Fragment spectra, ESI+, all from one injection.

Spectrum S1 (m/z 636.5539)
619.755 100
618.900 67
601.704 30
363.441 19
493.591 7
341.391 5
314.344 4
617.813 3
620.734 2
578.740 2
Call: Best ion formula, uncertain: C39H74NO5+. A better scan would help confirm this. Observed at 61.6 min.

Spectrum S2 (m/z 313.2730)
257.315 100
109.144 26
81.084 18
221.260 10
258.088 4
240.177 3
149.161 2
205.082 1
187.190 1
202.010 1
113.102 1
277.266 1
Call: Composition C19H37O3+; not identified further. A better scan would help confirm this. Much of the strong signal is not assigned to this ion. Observed at 61.6 min.

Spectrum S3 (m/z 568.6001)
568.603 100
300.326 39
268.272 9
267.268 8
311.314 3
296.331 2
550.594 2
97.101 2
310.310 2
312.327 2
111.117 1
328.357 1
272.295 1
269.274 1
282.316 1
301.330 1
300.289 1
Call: Reads as inorganic or metal-containing ion. A better scan would help confirm this. Observed at 61.6 min.

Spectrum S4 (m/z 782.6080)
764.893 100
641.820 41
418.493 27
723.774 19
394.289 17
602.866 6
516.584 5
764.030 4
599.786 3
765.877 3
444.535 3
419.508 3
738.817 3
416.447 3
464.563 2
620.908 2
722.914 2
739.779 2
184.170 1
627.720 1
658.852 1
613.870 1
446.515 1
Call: Best ion formula, uncertain: C45H85NO7P+. A better scan would help confirm this. Much of the strong signal is not assigned to this ion. Observed at 61.6 min.

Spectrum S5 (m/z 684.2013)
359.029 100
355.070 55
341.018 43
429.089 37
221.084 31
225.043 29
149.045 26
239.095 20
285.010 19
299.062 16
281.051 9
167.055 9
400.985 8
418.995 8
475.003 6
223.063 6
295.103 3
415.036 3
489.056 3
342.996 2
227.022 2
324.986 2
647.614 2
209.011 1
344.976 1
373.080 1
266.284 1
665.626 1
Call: Reads as siloxane background ion. Observed at 61.7 min.

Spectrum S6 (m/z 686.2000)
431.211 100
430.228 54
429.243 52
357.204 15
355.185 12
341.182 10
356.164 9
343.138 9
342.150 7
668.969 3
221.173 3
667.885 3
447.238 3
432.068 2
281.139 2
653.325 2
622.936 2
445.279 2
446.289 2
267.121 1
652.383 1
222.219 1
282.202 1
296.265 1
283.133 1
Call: Reads as siloxane background ion. A better scan would help confirm this. Observed at 61.7 min.

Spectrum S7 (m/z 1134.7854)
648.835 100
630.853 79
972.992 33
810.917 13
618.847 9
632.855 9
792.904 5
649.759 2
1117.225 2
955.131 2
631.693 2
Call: Composition C60H112NO18+; not identified further. A better scan would help confirm this. Much of the strong signal is not assigned to this ion. Observed at 61.7 min.

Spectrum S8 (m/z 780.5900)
737.537 100 C42H76NO7P+•
164.008 78
391.321 61 C25H43O3+
120.966 35
736.532 35 C42H75NO7P+ (loss of C3H8)
639.561 22
617.582 21
389.305 13 C25H41O3+
656.597 11 C43H78NO3+
390.276 10 C20H41NO4P+
638.555 10
145.998 10
184.073 9 C5H15NO4P+
597.486 8
146.982 7
95.086 7 C7H11+
386.243 6
165.013 6
616.573 6
280.270 5
363.289 5 C23H39O3+
496.289 5
387.245 5
721.478 4
279.267 4
166.012 4
109.101 4
121.101 4
Call: Likely the lipid PE O-40:5 (C45H82NO7P, [M+H]+). Observed at 61.7 min.

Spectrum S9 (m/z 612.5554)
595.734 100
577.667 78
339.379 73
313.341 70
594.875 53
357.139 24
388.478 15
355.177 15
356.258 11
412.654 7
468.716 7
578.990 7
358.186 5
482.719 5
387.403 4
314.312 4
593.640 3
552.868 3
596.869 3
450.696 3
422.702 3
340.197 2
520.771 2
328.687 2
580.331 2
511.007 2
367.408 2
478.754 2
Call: Best ion formula, uncertain: C37H74NO5+. Much of the strong signal is not assigned to this ion. Observed at 61.8 min.

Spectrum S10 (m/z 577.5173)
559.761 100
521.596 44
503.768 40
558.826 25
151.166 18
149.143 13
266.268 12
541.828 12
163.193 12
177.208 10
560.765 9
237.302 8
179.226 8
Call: Composition C37H69O4+; not identified further. A better scan would help confirm this. Observed at 61.8 min.

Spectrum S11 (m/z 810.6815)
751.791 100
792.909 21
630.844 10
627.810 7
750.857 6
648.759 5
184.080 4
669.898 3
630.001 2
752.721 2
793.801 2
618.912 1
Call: Best ion formula, uncertain: C48H92NO8+. This ion alone may not settle the call. Much of the strong signal is not assigned to this ion. Observed at 61.8 min.

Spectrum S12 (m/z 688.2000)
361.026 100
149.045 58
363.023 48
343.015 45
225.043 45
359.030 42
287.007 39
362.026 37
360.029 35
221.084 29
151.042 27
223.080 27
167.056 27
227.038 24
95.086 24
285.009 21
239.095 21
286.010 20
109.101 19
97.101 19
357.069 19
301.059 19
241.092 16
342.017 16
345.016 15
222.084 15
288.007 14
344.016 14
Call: Fragments with one fitting formula: 109.101 C8H13+, 97.101 C7H13+, 95.086 C7H11+. Formula: undetermined. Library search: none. Observed at 61.8 min.

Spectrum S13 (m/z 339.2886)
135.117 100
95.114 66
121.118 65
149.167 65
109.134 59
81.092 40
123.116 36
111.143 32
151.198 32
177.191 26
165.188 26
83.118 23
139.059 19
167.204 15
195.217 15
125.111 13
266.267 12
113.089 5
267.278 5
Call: Best ion formula, uncertain: C21H39O3+. Observed at 61.8 min.

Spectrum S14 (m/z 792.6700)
264.269 100 C18H34N+
252.269 12 C17H34N+
282.279 12 C18H36NO+
614.624 5 C42H80NO+
292.300 3
630.618 3
612.608 3
184.073 2
600.607 2
266.284 1
792.670 1 C48H90NO7+ (precursor)
Call: Likely the lipid HexCer 42:2;O2 (C48H91NO8, [M+H-H2O]+). Observed at 61.8 min.

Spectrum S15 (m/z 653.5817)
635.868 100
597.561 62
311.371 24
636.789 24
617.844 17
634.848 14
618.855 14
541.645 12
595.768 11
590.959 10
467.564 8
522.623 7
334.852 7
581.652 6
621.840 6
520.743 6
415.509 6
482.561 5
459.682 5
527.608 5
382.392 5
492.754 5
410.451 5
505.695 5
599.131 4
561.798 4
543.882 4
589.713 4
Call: Reads as inorganic or metal-containing ion. Observed at 61.8 min.

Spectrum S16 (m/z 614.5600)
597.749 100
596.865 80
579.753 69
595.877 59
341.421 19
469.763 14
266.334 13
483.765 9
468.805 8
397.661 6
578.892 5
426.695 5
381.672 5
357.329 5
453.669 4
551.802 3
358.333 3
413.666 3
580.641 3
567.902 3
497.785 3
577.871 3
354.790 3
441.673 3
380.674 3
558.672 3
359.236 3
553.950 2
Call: Reads as inorganic or metal-containing ion. Observed at 61.9 min.

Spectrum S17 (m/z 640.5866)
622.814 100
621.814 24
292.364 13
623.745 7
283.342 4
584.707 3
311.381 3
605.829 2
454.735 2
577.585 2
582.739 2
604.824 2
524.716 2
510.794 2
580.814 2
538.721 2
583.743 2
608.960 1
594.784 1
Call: Best ion formula, uncertain: C39H78NO5+. Much of the strong signal is not assigned to this ion. Observed at 61.9 min.

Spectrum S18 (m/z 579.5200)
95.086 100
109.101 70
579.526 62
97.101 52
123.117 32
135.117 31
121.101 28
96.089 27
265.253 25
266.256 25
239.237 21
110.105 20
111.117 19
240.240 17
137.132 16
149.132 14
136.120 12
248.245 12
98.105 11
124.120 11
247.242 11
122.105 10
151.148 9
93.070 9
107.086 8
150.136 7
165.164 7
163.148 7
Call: Fragments with one fitting formula: 165.164 C12H21+, 163.148 C12H19+, 151.148 C11H19+, 149.132 C11H17+, 137.132 C10H17+, 135.117 C10H15+, 123.117 C9H15+, 121.101 C9H13+, 111.117 C8H15+, 109.101 C8H13+, 107.086 C8H11+, 97.101 C7H13+, 95.086 C7H11+, 93.070 C7H9+. Formula: undetermined. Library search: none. Observed at 61.9 min.

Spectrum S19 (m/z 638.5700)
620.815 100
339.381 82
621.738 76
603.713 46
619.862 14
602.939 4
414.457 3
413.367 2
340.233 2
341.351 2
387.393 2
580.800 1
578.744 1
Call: Best ion formula, uncertain: C39H76NO5+. A better scan would help confirm this. Much of the strong signal is not assigned to this ion. Observed at 62.0 min.

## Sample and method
Species: Homo sapiens
MS platform: LTQ Orbitrap Velos
Study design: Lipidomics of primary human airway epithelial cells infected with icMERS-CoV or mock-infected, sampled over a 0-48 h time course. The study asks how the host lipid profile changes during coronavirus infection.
Time: 0 h
Treatment: mock infection
Material: primary human airway epithelial cells
Method: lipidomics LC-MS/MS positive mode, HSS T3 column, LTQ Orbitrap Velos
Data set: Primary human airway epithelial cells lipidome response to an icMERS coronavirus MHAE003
